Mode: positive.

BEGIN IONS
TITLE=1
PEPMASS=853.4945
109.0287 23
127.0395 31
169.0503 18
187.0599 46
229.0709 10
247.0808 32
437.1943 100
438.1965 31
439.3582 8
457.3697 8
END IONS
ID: Likely formula C45H72O15 ([M+H]+, ion C45H73O15+). Estimated probability 0.94. Retention time: 6.2 min.
Peak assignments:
- 457.3697 C30H49O3+
- 439.3582 C30H47O2+
- 247.0808 C10H15O7+
- 229.0709 C10H13O6+
- 187.0599 C8H11O5+
- 169.0503 C8H9O4+
- 127.0395 C6H7O3+
- 109.0287 C6H5O2+

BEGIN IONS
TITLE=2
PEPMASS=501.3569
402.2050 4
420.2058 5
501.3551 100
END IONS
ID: Best ion formula, uncertain: C29H50NaO5+. This scan alone may not settle the call. Retention time: 7.1 min.

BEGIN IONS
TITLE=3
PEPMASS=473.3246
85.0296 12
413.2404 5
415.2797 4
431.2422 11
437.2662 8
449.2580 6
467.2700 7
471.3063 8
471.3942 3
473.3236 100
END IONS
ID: The ion is C27H46NaO5+. This scan alone may not settle the call. Retention time: 6.5 min.

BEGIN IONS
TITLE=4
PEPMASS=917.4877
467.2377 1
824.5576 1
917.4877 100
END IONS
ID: Best ion formula, uncertain: C47H74NaO16+. This scan alone may not settle the call. Estimated probability 0.77. Retention time: 6.6 min.
Peak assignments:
- 917.4877 precursor
- 467.2377 C35H31O+

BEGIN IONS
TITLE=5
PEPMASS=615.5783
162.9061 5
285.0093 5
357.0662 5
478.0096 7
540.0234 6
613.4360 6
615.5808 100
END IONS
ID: The ion is C38H76N2NaO2+. This ion alone may not settle the call. Retention time: 9.3 min.

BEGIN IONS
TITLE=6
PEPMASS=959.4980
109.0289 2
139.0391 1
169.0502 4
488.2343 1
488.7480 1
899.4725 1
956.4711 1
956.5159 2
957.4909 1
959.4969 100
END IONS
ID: Likely formula C49H76O17 ([M+Na]+, ion C49H76NaO17+). Likely class: Prenol lipids. This ion alone may not settle the call. Estimated probability 0.82. Retention time: 6.9 min.
Peak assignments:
- 169.0502 C8H9O4+
- 139.0391 C7H7O3+
- 109.0289 C6H5O2+

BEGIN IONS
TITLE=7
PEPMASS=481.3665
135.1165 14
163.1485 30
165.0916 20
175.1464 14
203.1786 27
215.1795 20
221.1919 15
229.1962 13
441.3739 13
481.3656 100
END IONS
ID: Likely formula C30H50O3 ([M+Na]+, ion C30H50NaO3+). This scan alone may not settle the call. Estimated probability 0.75. Retention time: 7.6 min.
Peak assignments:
- 481.3656 precursor
- 441.3739 C30H49O2+ (HNaO lost)
- 229.1962 C17H25+
- 215.1795 C16H23+
- 165.0916 C10H13O2+
- 163.1485 C12H19+
- 135.1165 C10H15+

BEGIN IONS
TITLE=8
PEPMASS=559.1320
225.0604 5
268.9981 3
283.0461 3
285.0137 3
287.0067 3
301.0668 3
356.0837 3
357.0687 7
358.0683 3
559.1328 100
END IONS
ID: Likely siloxane background ion. This scan alone may not settle the call. Estimated probability 0.93. Retention time: 8.7 min.

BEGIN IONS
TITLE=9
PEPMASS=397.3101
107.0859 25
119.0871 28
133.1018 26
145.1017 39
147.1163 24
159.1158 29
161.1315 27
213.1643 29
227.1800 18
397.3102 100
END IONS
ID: Likely formula C27H44O4 ([M+H-2H2O]+, ion C27H41O2+). Estimated probability 0.76. Retention time: 6.5 min.
Peak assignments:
- 397.3102 precursor
- 227.1800 C17H23+
- 213.1643 C16H21+
- 147.1163 C11H15+
- 145.1017 C11H13+
- 133.1018 C10H13+
- 107.0859 C8H11+

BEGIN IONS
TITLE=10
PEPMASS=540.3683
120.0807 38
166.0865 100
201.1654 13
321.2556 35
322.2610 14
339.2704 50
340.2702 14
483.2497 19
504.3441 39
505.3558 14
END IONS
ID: [M+H]+ of C33H49NO5; best candidate, uncertain: Phe-DCA, CC(CCC(=O)NC(Cc1ccccc1)C(=O)O)C1CCC2C3CCC4CC(O)CCC4(C)C3CC(O)C12C. Retention time: 6.7 min.

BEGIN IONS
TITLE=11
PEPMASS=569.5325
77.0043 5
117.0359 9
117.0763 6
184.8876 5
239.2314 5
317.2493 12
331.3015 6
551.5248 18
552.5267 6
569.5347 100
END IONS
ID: Likely inorganic or metal-containing ion. This scan alone may not settle the call. Estimated probability 0.78. Retention time: 8.7 min.

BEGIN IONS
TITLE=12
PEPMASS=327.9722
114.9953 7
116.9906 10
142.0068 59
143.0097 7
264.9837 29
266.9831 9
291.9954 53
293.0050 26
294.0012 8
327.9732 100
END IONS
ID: Precursor loses HCl to 291.9954. Retention time: 6.8 min.

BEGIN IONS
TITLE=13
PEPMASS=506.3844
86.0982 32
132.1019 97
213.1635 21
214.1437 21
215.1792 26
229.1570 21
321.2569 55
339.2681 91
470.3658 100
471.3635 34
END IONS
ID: The ion is C30H52NO5+. Retention time: 6.6 min.

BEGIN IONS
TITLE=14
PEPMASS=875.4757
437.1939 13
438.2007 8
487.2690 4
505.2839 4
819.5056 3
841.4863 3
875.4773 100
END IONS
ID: Likely formula C45H72O15 ([M+Na]+, ion C45H72NaO15+). Likely class: Prenol lipids. This ion alone may not settle the call. Estimated probability 0.77. Retention time: 6.2 min.
Peak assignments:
- 875.4773 precursor
- 438.2007 C24H31NaO6+•
- 437.1939 C24H30NaO6+

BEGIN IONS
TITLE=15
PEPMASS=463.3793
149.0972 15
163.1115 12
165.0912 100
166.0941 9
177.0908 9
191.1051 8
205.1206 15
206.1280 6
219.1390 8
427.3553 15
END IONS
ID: Best ion formula, uncertain: C29H51O4+. This ion alone may not settle the call. Estimated probability 0.64. Retention time: 8.6 min.
Peak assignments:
- 219.1390 C14H19O2+
- 177.0908 C11H13O2+
- 165.0912 C10H13O2+
- 163.1115 C11H15O+
- 149.0972 C10H13O+

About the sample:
Species: Acinonyx jubatus
MS platform: maXis
Preparation in this study: Dried feces extracted with methanol-water (1:1); sulfadimethoxine internal standard; C18 reverse-phase UHPLC with Bruker maXis Impact HD, positive ESI, data-dependent MS/MS.
Method: C18 positive ESI maXis
Health: healthy
Time: Day 10
Treatment: diet change to new meat diet
Material: feces
Dataset: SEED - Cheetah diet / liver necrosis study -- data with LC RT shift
